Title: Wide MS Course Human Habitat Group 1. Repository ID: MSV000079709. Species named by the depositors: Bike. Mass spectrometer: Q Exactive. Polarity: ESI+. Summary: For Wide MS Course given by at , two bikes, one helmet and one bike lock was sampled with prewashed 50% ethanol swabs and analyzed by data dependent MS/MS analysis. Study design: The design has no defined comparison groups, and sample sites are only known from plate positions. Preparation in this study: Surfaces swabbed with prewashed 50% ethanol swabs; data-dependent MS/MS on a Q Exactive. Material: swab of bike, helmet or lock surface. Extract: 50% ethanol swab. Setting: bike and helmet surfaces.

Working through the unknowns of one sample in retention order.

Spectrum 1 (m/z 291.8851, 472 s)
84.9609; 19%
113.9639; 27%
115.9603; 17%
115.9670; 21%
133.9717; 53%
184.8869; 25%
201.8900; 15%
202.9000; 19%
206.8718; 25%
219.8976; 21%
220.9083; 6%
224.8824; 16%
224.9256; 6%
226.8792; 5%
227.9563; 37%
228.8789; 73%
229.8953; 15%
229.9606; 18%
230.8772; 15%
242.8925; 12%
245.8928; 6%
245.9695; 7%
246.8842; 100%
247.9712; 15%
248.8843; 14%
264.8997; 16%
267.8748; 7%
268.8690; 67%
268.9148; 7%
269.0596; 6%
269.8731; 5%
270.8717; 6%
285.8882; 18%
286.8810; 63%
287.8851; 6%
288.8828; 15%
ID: Likely inorganic or metal-containing ion.

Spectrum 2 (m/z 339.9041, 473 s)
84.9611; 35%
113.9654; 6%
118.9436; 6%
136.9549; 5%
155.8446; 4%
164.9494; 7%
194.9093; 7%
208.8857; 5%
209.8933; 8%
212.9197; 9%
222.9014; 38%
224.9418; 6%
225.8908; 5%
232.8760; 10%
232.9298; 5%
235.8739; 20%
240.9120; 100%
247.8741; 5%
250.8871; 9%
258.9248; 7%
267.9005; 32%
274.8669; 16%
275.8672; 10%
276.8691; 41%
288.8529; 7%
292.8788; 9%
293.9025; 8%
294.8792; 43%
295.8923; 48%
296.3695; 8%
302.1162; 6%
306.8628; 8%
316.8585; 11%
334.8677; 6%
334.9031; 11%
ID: Likely inorganic or metal-containing ion.

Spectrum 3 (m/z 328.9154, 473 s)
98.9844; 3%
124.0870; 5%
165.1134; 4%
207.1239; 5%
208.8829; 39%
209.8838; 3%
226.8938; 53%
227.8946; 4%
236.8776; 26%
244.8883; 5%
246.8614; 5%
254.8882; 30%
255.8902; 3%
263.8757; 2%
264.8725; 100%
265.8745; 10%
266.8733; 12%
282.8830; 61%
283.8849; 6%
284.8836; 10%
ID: Likely inorganic or metal-containing ion.

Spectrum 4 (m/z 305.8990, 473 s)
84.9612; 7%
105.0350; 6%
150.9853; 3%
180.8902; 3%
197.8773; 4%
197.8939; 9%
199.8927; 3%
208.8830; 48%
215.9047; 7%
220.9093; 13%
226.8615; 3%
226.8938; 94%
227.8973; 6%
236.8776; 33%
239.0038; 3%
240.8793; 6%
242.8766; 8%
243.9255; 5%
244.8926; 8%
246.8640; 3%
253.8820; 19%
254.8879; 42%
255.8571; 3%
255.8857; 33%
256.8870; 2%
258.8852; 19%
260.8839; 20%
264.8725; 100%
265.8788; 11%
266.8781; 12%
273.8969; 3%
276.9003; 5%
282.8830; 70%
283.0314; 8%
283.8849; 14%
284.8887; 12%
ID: Likely inorganic or metal-containing ion.

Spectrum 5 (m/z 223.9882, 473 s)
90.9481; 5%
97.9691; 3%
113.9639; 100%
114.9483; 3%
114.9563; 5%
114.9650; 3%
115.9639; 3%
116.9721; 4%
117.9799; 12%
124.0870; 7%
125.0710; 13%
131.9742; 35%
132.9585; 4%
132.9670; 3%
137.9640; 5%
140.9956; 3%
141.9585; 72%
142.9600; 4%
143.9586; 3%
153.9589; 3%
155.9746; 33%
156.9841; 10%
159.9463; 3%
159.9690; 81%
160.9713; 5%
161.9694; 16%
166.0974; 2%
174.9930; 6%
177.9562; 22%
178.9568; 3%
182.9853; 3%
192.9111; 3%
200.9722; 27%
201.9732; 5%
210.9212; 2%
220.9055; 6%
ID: Likely inorganic or metal-containing ion.

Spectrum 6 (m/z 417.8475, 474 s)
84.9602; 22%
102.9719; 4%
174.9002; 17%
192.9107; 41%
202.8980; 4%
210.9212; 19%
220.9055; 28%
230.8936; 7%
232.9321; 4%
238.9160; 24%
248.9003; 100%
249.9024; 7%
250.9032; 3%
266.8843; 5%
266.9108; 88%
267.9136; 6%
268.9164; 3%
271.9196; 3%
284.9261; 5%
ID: Likely inorganic or metal-containing ion.

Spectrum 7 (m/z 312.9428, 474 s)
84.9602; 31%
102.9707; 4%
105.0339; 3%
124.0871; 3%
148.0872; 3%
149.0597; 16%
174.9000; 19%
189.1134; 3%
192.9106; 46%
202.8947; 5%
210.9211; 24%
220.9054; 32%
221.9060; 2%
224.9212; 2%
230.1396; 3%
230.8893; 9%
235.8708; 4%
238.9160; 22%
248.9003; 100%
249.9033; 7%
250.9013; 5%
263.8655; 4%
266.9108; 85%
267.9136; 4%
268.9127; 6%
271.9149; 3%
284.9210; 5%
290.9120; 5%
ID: Likely inorganic or metal-containing ion.

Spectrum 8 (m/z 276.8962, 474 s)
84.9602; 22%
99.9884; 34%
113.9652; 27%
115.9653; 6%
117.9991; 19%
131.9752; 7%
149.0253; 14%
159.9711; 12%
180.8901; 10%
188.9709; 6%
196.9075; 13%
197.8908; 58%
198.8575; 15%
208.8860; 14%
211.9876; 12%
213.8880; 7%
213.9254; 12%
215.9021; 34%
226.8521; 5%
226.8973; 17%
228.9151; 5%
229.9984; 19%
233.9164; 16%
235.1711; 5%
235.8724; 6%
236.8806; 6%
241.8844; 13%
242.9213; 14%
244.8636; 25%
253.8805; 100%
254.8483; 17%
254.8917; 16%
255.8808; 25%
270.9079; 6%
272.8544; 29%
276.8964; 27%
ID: Likely inorganic or metal-containing ion.

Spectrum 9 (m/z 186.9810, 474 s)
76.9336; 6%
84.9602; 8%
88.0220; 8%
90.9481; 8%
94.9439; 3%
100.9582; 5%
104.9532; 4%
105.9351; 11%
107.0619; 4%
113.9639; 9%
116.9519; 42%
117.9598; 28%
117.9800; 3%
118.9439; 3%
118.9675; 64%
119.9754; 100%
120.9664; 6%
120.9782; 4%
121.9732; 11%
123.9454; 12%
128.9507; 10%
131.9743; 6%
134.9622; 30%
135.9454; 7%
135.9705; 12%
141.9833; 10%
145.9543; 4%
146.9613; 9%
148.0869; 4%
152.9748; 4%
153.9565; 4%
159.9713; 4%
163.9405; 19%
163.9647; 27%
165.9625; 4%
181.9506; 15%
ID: Likely inorganic or metal-containing ion.

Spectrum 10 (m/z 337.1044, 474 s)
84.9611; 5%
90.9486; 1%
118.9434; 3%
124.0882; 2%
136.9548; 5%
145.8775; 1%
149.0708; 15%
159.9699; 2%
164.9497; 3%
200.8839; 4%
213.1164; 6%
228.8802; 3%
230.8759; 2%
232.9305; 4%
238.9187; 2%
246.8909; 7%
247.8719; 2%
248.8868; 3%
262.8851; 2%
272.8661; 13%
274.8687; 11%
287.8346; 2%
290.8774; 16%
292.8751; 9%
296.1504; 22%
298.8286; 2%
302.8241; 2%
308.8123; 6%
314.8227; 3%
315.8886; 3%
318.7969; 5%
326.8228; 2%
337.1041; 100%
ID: The ion is C18H18NaO5+. Another ion of the same compound would help confirm this.

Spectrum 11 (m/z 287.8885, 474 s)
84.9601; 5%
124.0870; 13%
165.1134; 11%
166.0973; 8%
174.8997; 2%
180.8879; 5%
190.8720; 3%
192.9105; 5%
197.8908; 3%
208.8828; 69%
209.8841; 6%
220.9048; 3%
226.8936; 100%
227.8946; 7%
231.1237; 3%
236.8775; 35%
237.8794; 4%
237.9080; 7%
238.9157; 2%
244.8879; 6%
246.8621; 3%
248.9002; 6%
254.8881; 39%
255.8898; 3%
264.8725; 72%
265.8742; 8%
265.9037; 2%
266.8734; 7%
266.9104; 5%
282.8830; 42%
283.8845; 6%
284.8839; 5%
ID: Likely inorganic or metal-containing ion.

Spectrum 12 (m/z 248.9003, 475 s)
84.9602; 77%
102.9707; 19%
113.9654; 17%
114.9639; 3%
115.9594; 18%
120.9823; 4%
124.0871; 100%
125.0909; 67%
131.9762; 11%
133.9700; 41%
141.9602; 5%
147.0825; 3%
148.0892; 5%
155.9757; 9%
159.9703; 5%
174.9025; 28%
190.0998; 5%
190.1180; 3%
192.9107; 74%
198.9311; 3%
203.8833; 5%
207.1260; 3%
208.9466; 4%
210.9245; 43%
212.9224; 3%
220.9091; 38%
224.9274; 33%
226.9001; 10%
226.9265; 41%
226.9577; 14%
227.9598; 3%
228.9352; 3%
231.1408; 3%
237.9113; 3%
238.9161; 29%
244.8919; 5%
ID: Likely inorganic or metal-containing ion.

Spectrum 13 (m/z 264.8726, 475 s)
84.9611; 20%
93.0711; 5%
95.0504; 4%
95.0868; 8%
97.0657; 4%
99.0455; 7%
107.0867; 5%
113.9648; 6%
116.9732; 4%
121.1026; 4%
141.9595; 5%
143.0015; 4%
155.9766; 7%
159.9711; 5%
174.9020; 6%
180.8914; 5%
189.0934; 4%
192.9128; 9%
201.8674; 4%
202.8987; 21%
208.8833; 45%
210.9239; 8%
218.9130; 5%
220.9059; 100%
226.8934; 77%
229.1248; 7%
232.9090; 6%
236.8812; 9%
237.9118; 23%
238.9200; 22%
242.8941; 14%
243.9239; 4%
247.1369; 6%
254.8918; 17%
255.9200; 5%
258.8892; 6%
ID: Likely inorganic or metal-containing ion.

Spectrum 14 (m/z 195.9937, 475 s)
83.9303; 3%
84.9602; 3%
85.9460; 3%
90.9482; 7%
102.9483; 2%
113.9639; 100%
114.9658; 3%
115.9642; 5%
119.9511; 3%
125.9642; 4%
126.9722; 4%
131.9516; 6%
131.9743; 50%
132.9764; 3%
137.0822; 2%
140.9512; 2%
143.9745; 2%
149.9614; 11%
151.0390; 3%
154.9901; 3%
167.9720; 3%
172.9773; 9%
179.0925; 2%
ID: Likely inorganic or metal-containing ion.

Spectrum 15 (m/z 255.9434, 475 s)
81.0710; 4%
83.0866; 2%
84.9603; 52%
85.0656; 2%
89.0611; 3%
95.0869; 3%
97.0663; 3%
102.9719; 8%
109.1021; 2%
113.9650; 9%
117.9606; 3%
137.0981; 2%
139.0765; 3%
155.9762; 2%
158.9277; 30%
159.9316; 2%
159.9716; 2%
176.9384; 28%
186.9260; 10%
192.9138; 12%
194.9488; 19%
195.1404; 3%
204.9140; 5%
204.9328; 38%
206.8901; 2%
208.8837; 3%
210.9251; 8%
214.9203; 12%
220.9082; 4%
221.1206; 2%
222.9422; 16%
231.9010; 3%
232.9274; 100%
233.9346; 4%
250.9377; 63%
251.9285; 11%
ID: Likely inorganic or metal-containing ion.

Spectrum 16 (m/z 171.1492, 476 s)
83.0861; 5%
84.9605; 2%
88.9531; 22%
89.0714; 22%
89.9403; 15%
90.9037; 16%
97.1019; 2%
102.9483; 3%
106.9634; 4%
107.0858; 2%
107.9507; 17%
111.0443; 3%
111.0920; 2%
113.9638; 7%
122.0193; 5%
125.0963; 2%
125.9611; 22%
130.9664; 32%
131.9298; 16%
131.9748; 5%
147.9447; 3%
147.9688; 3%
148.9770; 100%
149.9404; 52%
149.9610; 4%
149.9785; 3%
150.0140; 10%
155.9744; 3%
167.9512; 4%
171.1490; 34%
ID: Ion formula probably C9H19N2O+. The call may need more than this one scan. Some main peaks are unassigned, so the spectrum may be mixed.
